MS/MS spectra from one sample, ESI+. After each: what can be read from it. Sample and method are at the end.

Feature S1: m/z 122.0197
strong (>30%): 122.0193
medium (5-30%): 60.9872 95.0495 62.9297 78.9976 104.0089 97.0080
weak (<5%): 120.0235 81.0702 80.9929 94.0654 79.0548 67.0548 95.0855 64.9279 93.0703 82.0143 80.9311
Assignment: Losses from the precursor: H2O to 104.0089. Retention time: 6.5 min.

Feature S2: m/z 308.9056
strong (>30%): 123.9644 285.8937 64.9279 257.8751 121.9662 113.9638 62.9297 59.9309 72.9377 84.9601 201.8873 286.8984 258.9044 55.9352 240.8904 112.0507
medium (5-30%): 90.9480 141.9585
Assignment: Reads as inorganic or metal-containing ion. Retention time: 6.5 min.

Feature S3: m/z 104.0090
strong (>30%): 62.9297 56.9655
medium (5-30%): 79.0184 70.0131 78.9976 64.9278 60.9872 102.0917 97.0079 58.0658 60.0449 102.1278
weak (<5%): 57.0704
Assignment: No annotation. Retention time: 6.5 min.

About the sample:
Acquired on: Q Exactive Plus
Preparation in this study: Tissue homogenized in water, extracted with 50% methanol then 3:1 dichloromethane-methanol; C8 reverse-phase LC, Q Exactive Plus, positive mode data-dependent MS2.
Run type: standard
Method: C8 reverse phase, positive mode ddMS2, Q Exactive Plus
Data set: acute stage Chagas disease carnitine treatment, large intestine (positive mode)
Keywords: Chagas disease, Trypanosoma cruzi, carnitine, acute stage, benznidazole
